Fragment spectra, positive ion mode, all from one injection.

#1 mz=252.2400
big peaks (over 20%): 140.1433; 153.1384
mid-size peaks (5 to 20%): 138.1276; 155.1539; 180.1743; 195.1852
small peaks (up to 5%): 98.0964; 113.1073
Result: Ion C15H30N3+, likely [M+H]+ of C15H29N3; structure open. Observed at 64.2 min.
Peaks: 98.0964: C6H12N+; 138.1276: C9H16N+; 140.1433: C9H18N+; 153.1384: C9H17N2+; 155.1539: C9H19N2+; 180.1743: C12H22N+; 195.1852: C12H23N2+

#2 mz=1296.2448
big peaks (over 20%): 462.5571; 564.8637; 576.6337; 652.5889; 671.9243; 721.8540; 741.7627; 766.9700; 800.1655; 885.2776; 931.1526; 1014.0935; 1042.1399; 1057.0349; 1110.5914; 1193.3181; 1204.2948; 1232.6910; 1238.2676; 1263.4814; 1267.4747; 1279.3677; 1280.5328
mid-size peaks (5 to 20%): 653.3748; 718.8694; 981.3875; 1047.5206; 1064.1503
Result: Tentative composition C84H163N2O6+. This ion alone may not settle the call. Some main peaks are unassigned, so the spectrum may be mixed. Observed at 64.3 min.

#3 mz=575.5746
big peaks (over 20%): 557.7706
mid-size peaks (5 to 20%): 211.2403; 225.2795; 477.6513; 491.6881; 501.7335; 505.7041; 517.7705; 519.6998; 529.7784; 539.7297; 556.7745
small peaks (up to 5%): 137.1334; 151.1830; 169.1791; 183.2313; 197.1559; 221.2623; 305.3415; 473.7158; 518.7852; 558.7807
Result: The ion is C39H75O2+. This ion alone may not settle the call. Some main peaks are unassigned, so the spectrum may be mixed. Observed at 64.4 min.

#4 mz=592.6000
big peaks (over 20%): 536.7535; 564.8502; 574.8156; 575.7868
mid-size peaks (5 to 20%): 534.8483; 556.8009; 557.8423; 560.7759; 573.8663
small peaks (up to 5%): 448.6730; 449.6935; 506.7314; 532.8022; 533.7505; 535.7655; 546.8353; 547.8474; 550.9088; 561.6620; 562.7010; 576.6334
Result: The ion is C39H78NO2+. A better scan would help confirm this. Observed at 64.4 min.

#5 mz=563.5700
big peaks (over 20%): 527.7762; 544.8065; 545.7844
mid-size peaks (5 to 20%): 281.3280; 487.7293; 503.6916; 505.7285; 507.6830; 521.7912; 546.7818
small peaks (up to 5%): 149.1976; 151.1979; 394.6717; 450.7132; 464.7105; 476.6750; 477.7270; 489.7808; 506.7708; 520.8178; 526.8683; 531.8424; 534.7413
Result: The ion is C38H75O2+. A better scan would help confirm this. Observed at 64.5 min.

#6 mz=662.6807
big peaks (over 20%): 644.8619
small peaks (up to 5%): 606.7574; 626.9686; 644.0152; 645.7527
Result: Reads as inorganic or metal-containing ion. A better scan would help confirm this. Observed at 64.5 min.

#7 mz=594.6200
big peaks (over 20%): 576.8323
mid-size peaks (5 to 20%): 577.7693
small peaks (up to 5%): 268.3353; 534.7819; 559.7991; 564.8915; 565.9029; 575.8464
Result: Reads as inorganic or metal-containing ion. Observed at 64.5 min.

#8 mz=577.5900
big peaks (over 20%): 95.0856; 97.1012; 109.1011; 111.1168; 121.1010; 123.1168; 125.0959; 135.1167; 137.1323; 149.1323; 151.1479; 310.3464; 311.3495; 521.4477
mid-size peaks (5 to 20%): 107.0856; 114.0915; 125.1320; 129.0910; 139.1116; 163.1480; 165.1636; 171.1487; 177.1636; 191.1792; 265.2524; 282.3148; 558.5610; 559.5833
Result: Ion C39H77O2+, likely [M+H]+ of C39H76O2; structure open. Observed at 64.5 min.
Peaks: 95.0856: C7H11+; 97.1012: C7H13+; 107.0856: C8H11+; 109.1011: C8H13+; 111.1168: C8H15+; 121.1010: C9H13+; 123.1168: C9H15+; 125.0959: C8H13O+; 125.1320: C9H17+; 129.0910: C7H13O2+; 135.1167: C10H15+; 137.1323: C10H17+; 139.1116: C9H15O+; 149.1323: C11H17+; 151.1479: C11H19+; 163.1480: C12H19+; 165.1636: C12H21+; 177.1636: C13H21+; 191.1792: C14H23+; 265.2524: C18H33O+; 559.5833: C39H75O+

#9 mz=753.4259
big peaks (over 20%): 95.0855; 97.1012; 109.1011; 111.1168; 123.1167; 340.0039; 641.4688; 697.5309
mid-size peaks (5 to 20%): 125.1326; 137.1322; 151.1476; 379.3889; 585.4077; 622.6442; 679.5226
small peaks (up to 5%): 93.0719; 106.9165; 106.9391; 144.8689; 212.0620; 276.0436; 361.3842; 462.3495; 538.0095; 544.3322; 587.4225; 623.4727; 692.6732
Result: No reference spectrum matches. Formula: undetermined. Low-mass fragments fit 151.1476 C11H19+, 137.1322 C10H17+, 125.1326 C9H17+, 123.1167 C9H15+, 111.1168 C8H15+, 109.1011 C8H13+, 97.1012 C7H13+, 95.0855 C7H11+. Observed at 64.5 min.

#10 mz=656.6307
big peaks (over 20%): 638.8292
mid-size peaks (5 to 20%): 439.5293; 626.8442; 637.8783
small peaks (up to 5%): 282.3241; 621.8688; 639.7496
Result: Tentative composition C44H82NO2+. A better scan would help confirm this. Some main peaks are unassigned, so the spectrum may be mixed. Observed at 64.6 min.

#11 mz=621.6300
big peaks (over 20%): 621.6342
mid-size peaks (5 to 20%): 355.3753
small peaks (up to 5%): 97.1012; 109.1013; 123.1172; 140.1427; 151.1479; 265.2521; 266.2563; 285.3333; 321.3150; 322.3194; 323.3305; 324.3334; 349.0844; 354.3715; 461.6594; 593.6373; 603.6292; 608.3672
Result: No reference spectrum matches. Formula: undetermined. Neutral losses: CO to 593.6373. Low-mass fragments fit 151.1479 C11H19+, 140.1427 C9H18N+, 123.1172 C9H15+, 109.1013 C8H13+, 97.1012 C7H13+. Observed at 64.6 min.

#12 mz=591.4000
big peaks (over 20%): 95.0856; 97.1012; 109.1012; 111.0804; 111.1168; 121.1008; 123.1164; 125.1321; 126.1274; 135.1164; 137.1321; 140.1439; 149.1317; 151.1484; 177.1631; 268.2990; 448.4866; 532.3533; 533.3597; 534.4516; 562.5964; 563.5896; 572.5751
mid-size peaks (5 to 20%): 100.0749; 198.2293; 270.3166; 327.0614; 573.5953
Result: Tentative composition C31H60O8P+. Observed at 64.7 min.
Peaks: 95.0856: C7H11+; 97.1012: C7H13+; 109.1012: C8H13+; 111.0804: C7H11O+; 111.1168: C8H15+; 121.1008: C9H13+; 123.1164: C9H15+; 125.1321: C9H17+; 135.1164: C10H15+; 137.1321: C10H17+; 149.1317: C11H17+; 151.1484: C11H19+; 177.1631: C13H21+; 533.3597: C28H54O7P+

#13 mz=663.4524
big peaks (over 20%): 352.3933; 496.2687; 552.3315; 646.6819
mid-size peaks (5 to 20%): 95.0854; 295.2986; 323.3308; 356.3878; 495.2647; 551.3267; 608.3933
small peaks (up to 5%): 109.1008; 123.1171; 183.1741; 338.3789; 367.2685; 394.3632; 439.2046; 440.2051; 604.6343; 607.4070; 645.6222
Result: The ion is C42H64O4P+. A better scan would help confirm this. Some main peaks are unassigned, so the spectrum may be mixed. Observed at 64.7 min.

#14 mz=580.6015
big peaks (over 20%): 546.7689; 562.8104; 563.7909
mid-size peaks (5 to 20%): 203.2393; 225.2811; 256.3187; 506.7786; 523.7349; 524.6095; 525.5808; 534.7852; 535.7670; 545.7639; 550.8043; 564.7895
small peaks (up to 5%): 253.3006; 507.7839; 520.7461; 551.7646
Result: The ion is C38H78NO2+. A better scan would help confirm this. Observed at 64.8 min.

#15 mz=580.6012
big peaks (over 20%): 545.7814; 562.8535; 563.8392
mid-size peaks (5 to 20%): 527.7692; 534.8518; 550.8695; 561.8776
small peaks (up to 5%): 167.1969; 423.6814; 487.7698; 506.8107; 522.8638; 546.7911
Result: Tentative composition C38H78NO2+. A better scan would help confirm this. Some main peaks are unassigned, so the spectrum may be mixed. Observed at 64.8 min.

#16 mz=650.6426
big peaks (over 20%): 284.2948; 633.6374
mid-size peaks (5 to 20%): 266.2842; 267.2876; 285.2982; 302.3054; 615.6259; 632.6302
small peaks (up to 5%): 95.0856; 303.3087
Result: Tentatively the lipid Cer 42:1;O2 (C42H83NO3, [M+H]+). Observed at 64.8 min.
Peaks: 266.2842: C18H36N+; 284.2948: C18H38NO+; 302.3054: C18H40NO2+; 632.6302: C42H82NO2+

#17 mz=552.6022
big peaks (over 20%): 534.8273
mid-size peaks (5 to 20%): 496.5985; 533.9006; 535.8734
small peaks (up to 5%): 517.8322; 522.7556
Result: Reads as inorganic or metal-containing ion. A better scan would help confirm this. Observed at 64.8 min.

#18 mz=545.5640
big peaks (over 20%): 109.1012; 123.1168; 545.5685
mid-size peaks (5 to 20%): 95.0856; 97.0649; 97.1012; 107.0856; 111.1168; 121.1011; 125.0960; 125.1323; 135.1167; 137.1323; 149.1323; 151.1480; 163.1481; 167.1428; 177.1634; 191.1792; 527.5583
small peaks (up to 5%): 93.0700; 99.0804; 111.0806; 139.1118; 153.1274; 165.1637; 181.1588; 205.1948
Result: Tentative composition C38H73O+. This ion alone may not settle the call. Observed at 64.9 min.
Peaks: 93.0700: C7H9+; 95.0856: C7H11+; 97.0649: C6H9O+; 97.1012: C7H13+; 99.0804: C6H11O+; 107.0856: C8H11+; 109.1012: C8H13+; 111.0806: C7H11O+; 111.1168: C8H15+; 121.1011: C9H13+; 123.1168: C9H15+; 125.0960: C8H13O+; 125.1323: C9H17+; 135.1167: C10H15+; 137.1323: C10H17+; 139.1118: C9H15O+; 149.1323: C11H17+; 151.1480: C11H19+; 153.1274: C10H17O+; 163.1481: C12H19+; 165.1637: C12H21+; 167.1428: C11H19O+; 177.1634: C13H21+; 181.1588: C12H21O+; 191.1792: C14H23+; 205.1948: C15H25+; 527.5583: C38H71+; 545.5685: precursor

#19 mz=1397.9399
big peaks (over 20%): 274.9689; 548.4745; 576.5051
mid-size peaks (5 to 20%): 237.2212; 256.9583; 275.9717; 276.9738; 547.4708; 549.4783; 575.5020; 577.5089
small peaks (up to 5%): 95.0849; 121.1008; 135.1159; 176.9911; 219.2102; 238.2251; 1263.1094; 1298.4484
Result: Tentative composition C75H138NaO17P2+. What was isolated is the M+2 isotope of that ion. Observed at 65.0 min.

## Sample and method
Sample origin: Homo sapiens
MS platform: LTQ Orbitrap Velos
Time: 24 h
Method: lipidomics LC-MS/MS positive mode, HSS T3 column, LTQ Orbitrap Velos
Material: primary human airway epithelial cells
Treatment: mock infection
Data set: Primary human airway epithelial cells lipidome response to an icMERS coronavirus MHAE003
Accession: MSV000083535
